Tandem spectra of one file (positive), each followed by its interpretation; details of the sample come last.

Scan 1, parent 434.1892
major (20-100%) | 127.086 [C6H11N2O+],169.097 [C8H13N2O2+],201.069,392.178 [C15H30N5O3S2+ (loss of C2H2O)],434.189 [precursor]
minor (0-20%) | 72.080 [C4H10N+],84.081 [C5H10N+],112.039 [C5H6NO2+],112.111 [C7H14N+],151.087 [C8H11N2O+],159.059 [C6H11N2OS+],170.101,183.112 [C9H15N2O2+],193.045,198.161 [C10H20N3O+],215.083,235.057,240.170 [C12H22N3O2+ (loss of C5H10N2O2S2)],257.198 [C12H25N4O2+ (loss of C5H7NO2S2)],272.143,289.169,304.115,306.130,323.157,347.159 [C14H27N4O2S2+ (loss of C3H5NO2)],374.168 [C15H28N5O2S2+ (loss of C2H4O2)],375.153 [C15H27N4O3S2+ (loss of C2H5NO)],416.178 [C17H30N5O3S2+ (loss of H2O)]
Assignment: C17H32N5O4S2+; most likely C17H31N5O4S2 as [M+H]+. No structure assigned. Likely class: Carboxylic acids and derivatives. (p = 0.85). Elutes at 25 s.

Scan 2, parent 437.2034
major (20-100%) | 195.077 [C9H11N2O3+],223.071 [C10H11N2O4+]
minor (0-20%) | 116.071 [C5H10NO2+],196.079,224.076,294.147
Assignment: Best ion formula, uncertain: C20H29N4O7+. (p = 0.58). Elutes at 147 s.

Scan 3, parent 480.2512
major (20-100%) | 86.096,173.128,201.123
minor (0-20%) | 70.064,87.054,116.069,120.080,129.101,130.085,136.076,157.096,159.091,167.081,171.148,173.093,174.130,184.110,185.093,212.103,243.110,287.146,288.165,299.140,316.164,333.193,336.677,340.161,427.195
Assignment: Fragments with one fitting formula: 116.069 C5H10NO2+, 86.096 C5H12N+. Commonly read as 86.096 (leucine or isoleucine immonium), though other structures fit. Elutes at 171 s.

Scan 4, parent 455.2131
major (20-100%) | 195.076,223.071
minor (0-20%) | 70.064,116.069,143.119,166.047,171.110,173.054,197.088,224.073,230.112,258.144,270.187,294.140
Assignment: Fragments with one fitting formula: 173.054 C6H9N2O4+, 116.069 C5H10NO2+, 70.064 C4H8N+. Elutes at 102 s.

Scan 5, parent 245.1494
major (20-100%) | 84.044 [C4H6NO+ (loss of C7H15NO3)],86.095 [C5H12N+ (loss of C6H9NO4)],100.075 [C5H10NO+ (loss of C6H11NO3)],116.069 [C5H10NO2+ (loss of C6H11NO2)],245.150 [precursor]
minor (0-20%) | 70.064 [C4H8N+ (loss of C7H13NO4)],82.063,84.080 [C5H10N+ (loss of C6H11NO4)],85.028 [C4H5O2+ (loss of C7H16N2O2)],85.082,98.056,110.063,113.035 [C4H5N2O2+ (loss of C7H16O2)],114.054 [C5H8NO2+ (loss of C6H13NO2)],115.087 [C5H11N2O+ (loss of C6H10O3)],128.983,129.101 [C6H13N2O+ (loss of C5H8O3)],138.091 [C8H12NO+ (loss of C3H9NO3)],138.970,140.069 [C7H10NO2+ (loss of C4H11NO2)],146.998,156.981,174.992,175.120,183.114 [C9H15N2O2+ (loss of C2H6O2)],197.092 [C9H13N2O3+ (loss of C2H8O)],229.127,243.162
Assignment: C11H21N2O4+; most likely C11H20N2O4 as [M+H]+. No structure assigned. A better scan would help confirm this. (p = 0.71). Elutes at 20 s.

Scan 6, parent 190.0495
major (20-100%) | 116.049 [C8H6N+ (loss of C2H2O3)],144.043 [C9H6NO+ (loss of CH2O2)],162.055 [C9H8NO2+ (loss of CO)]
minor (0-20%) | 145.047,163.059
Assignment: [M+H]+ of C10H7NO3, probably Kynurenic acid, O=C(O)c1cc(=O)c2ccccc2[nH]1. (p = 0.80). Elutes at 78 s.
Ranked candidates for C10H7NO3 [M+H]+: Kynurenic acid, O=C(O)c1cc(=O)c2ccccc2[nH]1: 0.80; 8-hydroxy-2-quinolinecarboxylic acid, O=C(O)c1ccc2cccc(O)c2n1: 0.05; something else: 0.15

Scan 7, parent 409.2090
major (20-100%) | 86.096 [C5H12N+],136.075 [C8H10NO+],141.101 [C7H13N2O+],155.118 [C8H15N2O+],182.081 [C9H12NO3+],183.113 [C9H15N2O2+],200.140 [C9H18N3O2+]
minor (0-20%) | 82.062,87.054 [C3H7N2O+],98.024 [C4H4NO2+],113.106 [C6H13N2+],120.080 [C8H10N+],129.102 [C6H13N2O+],130.087 [C6H12NO2+],138.091 [C8H12NO+],156.120,165.055 [C9H9O3+],166.084,184.119,201.141,211.106,220.061 [C11H10NO4+ (loss of C8H19N3O2)],329.148,375.154
Assignment: [M+H]+ of C19H28N4O6; a weak lead is Asn-Leu-Tyr, CC(C)CC(NC(=O)C(N)CC(N)=O)C(=O)NC(Cc1ccc(O)cc1)C(=O)O or something close to it. (p = 0.52). Elutes at 148 s.
Ranked candidates for C19H28N4O6 [M+H]+: Asn-Leu-Tyr, CC(C)CC(NC(=O)C(N)CC(N)=O)C(=O)NC(Cc1ccc(O)cc1)C(=O)O: 0.42; Asn-Ile-Tyr, CCC(C)C(NC(=O)C(N)CC(N)=O)C(=O)NC(Cc1ccc(O)cc1)C(=O)O: 0.10; something else: 0.48

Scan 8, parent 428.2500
major (20-100%) | 116.070 [C5H10NO2+],129.102 [C6H13N2O+],157.097 [C7H13N2O2+],214.118 [C9H16N3O3+],285.192 [C13H25N4O3+ (loss of C6H9NO3)]
minor (0-20%) | 70.064 [C4H8N+],72.080 [C4H10N+],130.103,158.101,169.096,183.148,211.145 [C11H19N2O2+],215.126,267.180,313.189 [C14H25N4O4+ (loss of C5H9NO2)]
Assignment: [M+H]+ of C19H33N5O6; a weak lead is CC(C)C(NC(=O)CN)C(=O)NCC(=O)NC(C(=O)N1CCCC1C(=O)O)C(C)C or something close to it. (p = 0.61). Elutes at 157 s.
Ranked candidates for C19H33N5O6 [M+H]+: CC(C)C(NC(=O)CN)C(=O)NCC(=O)NC(C(=O)N1CCCC1C(=O)O)C(C)C: 0.61; something else: 0.39

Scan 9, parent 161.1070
major (20-100%) | 117.069 [C9H9+ (loss of CH4N2)],143.073,144.080 [C10H10N+ (loss of NH3)]
minor (0-20%) | 91.054 [C7H7+ (loss of C3H6N2)],115.053 [C9H7+ (loss of CH6N2)],118.064 [C8H8N+ (loss of C2H5N)],127.053,128.049,145.084,155.060
Assignment: [M+H]+ of C10H12N2, probably Tryptamine, NCCc1c[nH]c2ccccc12. Likely class: Indoles and derivatives. A better scan would help confirm this. (p = 0.76). Elutes at 68 s.
Ranked candidates for C10H12N2 [M+H]+: Tryptamine, NCCc1c[nH]c2ccccc12: 0.76; something else: 0.24

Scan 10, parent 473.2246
major (20-100%) | 195.077 [C9H11N2O3+],223.071 [C10H11N2O4+]
minor (0-20%) | 116.070 [C5H10NO2+],196.081,213.088 [C9H13N2O4+],224.073,294.144 [C14H20N3O4+ (loss of C6H13NO5)],322.142 [C15H20N3O5+ (loss of C5H13NO4)]
Assignment: Best ion formula, uncertain: C20H33N4O9+. This ion alone may not settle the call. (p = 0.56). Elutes at 54 s.

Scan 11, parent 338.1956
major (20-100%) | 120.080,129.101,130.064,130.086 [C6H12NO2+],141.102,143.118,147.112,169.097,172.076 [C11H10NO+ (loss of C5H19NaO4)],175.086,200.070,217.097,246.180 [C14H25NNaO+ (loss of C2H4O4)]
minor (0-20%) | 70.065 [C4H8N+],72.080 [C4H10N+],84.080 [C5H10N+],91.054 [C7H7+],103.054 [C8H7+],121.084,142.105,167.082,171.112,189.104,234.123,247.183,268.163,297.123,317.217
Assignment: C16H29NNaO5+; most likely C16H29NO5 as [M+Na]+. No structure assigned. This ion alone may not settle the call. (p = 0.72). Elutes at 160 s.

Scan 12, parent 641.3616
major (20-100%) | 155.081 [C7H11N2O2+],214.119 [C9H16N3O3+],329.181
minor (0-20%) | 70.064 [C4H8N+],116.070 [C5H10NO2+],129.102 [C6H13N2O+],147.077 [C5H11N2O3+],157.098 [C7H13N2O2+],173.092,175.108 [C7H15N2O3+],189.085,226.154 [C11H20N3O2+],232.130,254.150 [C12H20N3O3+],255.154,285.193 [C13H25N4O3+],311.173,313.187,330.183,566.331 [C26H44N7O7+ (loss of C2H5NO2)],641.359 [precursor]
Assignment: [M+H]+ of C28H48N8O9; a weak lead is CC(C)C(NC(=O)CN)C(=O)NCC(=O)NC(C(=O)N1CCCC1C(=O)NCC(=O)NC(C(=O)NCC(=O)O)C(C)C)C(C)C or something close to it. Likely class: Polypeptides. (p = 0.59). Elutes at 184 s.
Ranked candidates for C28H48N8O9 [M+H]+: CC(C)C(NC(=O)CN)C(=O)NCC(=O)NC(C(=O)N1CCCC1C(=O)NCC(=O)NC(C(=O)NCC(=O)O)C(C)C)C(C)C: 0.59; something else: 0.41

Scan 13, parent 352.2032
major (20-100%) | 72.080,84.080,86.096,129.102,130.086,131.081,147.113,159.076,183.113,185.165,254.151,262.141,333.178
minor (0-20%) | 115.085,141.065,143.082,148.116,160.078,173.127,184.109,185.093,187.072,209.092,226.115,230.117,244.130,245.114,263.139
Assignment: Fragments with one fitting formula: 86.096 C5H12N+, 84.080 C5H10N+, 72.080 C4H10N+. Commonly read as 86.096 (leucine or isoleucine immonium), 84.080 (lysine or pipecolate immonium), though other structures fit. Elutes at 38 s.

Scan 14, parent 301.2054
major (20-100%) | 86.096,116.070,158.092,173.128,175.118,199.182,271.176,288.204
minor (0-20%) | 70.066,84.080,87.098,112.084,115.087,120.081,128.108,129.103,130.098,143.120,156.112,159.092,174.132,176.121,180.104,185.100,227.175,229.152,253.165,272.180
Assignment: Fragments with one fitting formula: 115.087 C5H11N2O+, 86.096 C5H12N+, 84.080 C5H10N+, 70.066 C4H8N+. Commonly read as 86.096 (leucine or isoleucine immonium), though other structures fit. Elutes at 181 s.

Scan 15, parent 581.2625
major (20-100%) | 102.054 [C4H8NO2+],110.071 [C5H8N3+],136.075,201.087,367.210
minor (0-20%) | 84.044,86.096 [C5H12N+],90.055 [C3H8NO2+],129.066,155.083,173.093,179.094,197.104,202.089,209.105,219.098,221.093,225.097,254.124,258.109,266.120,282.126,353.159,395.204,438.248,466.241,523.257 [C23H35N6O8+ (loss of H3NaO2)],539.219
Assignment: Best ion formula, uncertain: C23H38N6NaO10+. This ion alone may not settle the call. (p = 0.57). Elutes at 146 s.

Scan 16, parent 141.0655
major (20-100%) | 81.044 [C4H5N2+ from *Cc1c[nH]cn1],95.060 [C5H7N2+ (loss of CH2O2)]
minor (0-20%) | 68.049 [C4H6N+ (loss of C2H3NO2)],82.051,96.064,123.055 [C6H7N2O+ (loss of H2O)]
Assignment: [M+H]+ of C6H8N2O2, probably imidazole propionate, O=C(O)CCc1c[nH]cn1. (p = 0.71). Elutes at 17 s.
Ranked candidates for C6H8N2O2 [M+H]+: imidazole propionate, O=C(O)CCc1c[nH]cn1: 0.71; something else: 0.29

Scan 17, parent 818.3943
major (20-100%) | 233.128 [C13H17N2O2+],261.125,558.275,655.329,818.391 [precursor]
minor (0-20%) | 70.067 [C4H8N+],133.048,136.077 [C8H10NO+],204.087,231.135,234.133,328.158,374.168,425.208,453.099,559.278,560.284,588.284,656.328,815.415
Assignment: Best ion formula, uncertain: C38H56N7O13+. (p = 0.64). Elutes at 147 s.

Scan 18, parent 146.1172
major (20-100%) | 87.044 [C4H7O2+ (loss of C3H9N)],146.118 [precursor]
minor (0-20%) | 60.081 [C3H10N+ (loss of C4H6O2)],72.080 [C4H10N+ (loss of C3H6O2)],84.080 [C5H10N+ (loss of C2H6O2)],84.959,144.046,144.103
Assignment: Tentatively Acetylcholine, CC(=O)OCC[N+](C)(C)C (C7H16NO2, [M]+). (p = 0.56). Elutes at 14 s.
Ranked candidates for C7H16NO2 [M]+: Acetylcholine, CC(=O)OCC[N+](C)(C)C: 0.56; Deoxycarnitine, C[N+](C)(C)CCCC(=O)O: 0.09; something else: 0.35

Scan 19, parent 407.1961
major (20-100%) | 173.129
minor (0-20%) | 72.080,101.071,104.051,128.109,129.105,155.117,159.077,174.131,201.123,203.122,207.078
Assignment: Fragments with one fitting formula: 101.071 C4H9N2O+, 72.080 C4H10N+. Elutes at 46 s.

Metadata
Source: Acinonyx jubatus
Mass spectrometer: maXis
Material: feces
Health: healthy
Data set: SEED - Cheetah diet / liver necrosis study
